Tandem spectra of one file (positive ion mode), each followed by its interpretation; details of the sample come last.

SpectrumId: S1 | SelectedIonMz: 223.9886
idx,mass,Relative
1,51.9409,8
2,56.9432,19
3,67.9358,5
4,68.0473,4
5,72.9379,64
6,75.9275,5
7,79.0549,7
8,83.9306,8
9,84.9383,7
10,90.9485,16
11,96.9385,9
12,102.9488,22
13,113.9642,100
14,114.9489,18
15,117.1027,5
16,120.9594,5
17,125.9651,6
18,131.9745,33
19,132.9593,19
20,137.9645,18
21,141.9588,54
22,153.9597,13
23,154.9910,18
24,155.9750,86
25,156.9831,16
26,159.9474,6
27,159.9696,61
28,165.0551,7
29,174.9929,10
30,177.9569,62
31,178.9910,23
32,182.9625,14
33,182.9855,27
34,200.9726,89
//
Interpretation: Likely inorganic or metal-containing ion. (p = 0.80). Retention 11.2 min.

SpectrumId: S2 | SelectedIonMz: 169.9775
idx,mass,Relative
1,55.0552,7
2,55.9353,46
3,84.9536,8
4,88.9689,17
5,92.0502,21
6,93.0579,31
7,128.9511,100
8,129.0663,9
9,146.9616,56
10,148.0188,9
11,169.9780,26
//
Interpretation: Likely inorganic or metal-containing ion. (p = 0.80). Retention 11.3 min.

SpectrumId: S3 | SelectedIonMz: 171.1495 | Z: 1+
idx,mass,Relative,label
1,55.0551,28,C4H7+
2,72.0452,100,C3H6NO+ (C6H13N lost)
3,72.9378,3,
4,78.9978,12,
5,83.0863,23,C6H11+ (C3H8N2O lost)
6,84.0452,20,C4H6NO+ (C5H13N lost)
7,85.0708,3,
8,89.0717,83,C3H9N2O+ (C6H10 lost)
9,89.9408,3,
10,97.0083,56,
11,107.9508,7,
12,120.0241,26,
13,125.9614,4,
14,130.0082,29,
15,130.0503,13,
16,130.9668,7,
17,148.0188,35,
18,148.9769,14,
19,171.1495,85,C9H19N2O+ (precursor)
//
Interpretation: Ion C9H19N2O+, likely [M+H]+ of C9H18N2O; structure open. (p = 0.79). Retention 11.2 min.
Candidates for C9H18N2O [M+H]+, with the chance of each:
3-Cyclohexyl-1,1-dimethylurea, CN(C)C(=O)NC1CCCCC1 (0.43)
not listed (0.57)

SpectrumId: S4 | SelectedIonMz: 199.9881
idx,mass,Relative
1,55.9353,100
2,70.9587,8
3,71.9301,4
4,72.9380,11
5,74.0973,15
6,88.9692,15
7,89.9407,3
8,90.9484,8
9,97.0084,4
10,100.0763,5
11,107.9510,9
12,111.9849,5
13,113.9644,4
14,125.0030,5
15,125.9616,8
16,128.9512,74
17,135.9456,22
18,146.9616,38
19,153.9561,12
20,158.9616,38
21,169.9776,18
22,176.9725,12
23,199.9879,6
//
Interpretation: Likely inorganic or metal-containing ion. (p = 0.80). Retention 11.2 min.

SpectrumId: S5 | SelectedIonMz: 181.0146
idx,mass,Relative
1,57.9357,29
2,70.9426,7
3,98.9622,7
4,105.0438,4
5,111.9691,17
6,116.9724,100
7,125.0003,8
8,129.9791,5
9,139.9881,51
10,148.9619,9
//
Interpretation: Likely inorganic or metal-containing ion. (p = 0.80). Retention 11.3 min.

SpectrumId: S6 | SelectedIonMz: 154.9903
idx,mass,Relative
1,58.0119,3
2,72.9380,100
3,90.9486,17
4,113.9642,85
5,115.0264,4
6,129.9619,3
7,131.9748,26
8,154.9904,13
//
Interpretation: Likely inorganic or metal-containing ion. (p = 0.80). Retention 11.3 min.

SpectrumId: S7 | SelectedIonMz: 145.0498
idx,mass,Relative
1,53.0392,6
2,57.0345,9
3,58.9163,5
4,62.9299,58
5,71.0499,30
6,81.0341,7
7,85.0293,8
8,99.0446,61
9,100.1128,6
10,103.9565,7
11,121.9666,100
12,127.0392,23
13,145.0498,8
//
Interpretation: Composition C6H9O4+; not identified further. Much of the strong signal is not assigned to this ion. Retention 11.1 min.

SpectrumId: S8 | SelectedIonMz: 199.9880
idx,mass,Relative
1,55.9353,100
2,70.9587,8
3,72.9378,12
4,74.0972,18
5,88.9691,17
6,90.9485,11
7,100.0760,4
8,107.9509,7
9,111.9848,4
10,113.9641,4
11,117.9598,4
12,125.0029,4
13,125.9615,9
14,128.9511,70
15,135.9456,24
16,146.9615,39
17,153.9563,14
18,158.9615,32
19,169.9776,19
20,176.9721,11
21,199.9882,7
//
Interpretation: Likely inorganic or metal-containing ion. (p = 0.80). Retention 11.3 min.

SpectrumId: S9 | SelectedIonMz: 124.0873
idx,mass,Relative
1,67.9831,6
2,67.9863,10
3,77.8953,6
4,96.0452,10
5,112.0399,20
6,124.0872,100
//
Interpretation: Best ion formula, uncertain: C6H10N3+. This scan alone may not settle the call. Retention 11.3 min.

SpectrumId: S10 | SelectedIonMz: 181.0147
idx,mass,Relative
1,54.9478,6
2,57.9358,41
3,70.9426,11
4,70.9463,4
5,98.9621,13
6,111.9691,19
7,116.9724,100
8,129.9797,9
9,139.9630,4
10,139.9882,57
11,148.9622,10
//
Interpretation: Likely inorganic or metal-containing ion. (p = 0.80). Retention 11.2 min.

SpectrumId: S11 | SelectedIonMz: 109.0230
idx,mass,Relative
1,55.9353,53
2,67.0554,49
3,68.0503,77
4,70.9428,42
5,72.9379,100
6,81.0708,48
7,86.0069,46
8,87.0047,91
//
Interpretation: Likely inorganic or metal-containing ion. This scan alone may not settle the call. (p = 0.78). Retention 11.2 min.

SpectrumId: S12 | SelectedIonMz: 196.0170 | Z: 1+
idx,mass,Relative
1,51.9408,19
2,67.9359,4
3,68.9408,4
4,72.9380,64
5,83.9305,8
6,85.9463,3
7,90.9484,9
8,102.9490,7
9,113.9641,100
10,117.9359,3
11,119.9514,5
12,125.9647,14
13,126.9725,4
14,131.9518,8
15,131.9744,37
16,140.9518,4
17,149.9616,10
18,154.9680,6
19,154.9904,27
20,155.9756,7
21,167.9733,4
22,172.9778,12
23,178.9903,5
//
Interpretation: Likely inorganic or metal-containing ion. (p = 0.80). Retention 11.3 min.

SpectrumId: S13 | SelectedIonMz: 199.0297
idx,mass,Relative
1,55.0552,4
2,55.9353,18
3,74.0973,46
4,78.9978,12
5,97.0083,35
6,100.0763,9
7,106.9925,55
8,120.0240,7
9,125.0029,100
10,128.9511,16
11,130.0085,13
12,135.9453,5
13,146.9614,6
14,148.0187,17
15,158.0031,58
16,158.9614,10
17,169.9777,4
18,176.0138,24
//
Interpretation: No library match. Formula: undetermined. Retention 11.2 min.

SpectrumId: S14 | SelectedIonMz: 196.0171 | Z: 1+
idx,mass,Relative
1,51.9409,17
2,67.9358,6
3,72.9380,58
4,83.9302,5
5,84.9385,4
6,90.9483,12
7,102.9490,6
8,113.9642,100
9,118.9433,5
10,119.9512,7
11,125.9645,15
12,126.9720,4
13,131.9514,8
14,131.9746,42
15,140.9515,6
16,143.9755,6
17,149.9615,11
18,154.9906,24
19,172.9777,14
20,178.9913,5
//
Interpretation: Likely inorganic or metal-containing ion. (p = 0.80). Retention 11.2 min.

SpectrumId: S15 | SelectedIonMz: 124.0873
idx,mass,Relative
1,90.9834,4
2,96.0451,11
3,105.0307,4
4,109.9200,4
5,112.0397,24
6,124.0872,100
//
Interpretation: Best ion formula, uncertain: C6H10N3+. This scan alone may not settle the call. Retention 11.2 min.

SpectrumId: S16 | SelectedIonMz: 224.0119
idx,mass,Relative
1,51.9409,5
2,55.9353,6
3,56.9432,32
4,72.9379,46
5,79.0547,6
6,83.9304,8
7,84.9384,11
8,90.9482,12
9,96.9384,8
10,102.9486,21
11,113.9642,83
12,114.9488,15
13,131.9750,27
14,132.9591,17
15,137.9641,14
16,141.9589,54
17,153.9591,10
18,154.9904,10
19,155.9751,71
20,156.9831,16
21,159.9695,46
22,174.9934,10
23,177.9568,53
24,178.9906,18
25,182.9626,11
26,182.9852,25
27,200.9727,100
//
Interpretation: Likely inorganic or metal-containing ion. (p = 0.80). Retention 11.3 min.

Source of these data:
Organism or sample type: Mus musculus domesticus
Instrument: Q Exactive
Study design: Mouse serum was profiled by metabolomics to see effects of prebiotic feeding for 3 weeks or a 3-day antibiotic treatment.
Material: serum
Study: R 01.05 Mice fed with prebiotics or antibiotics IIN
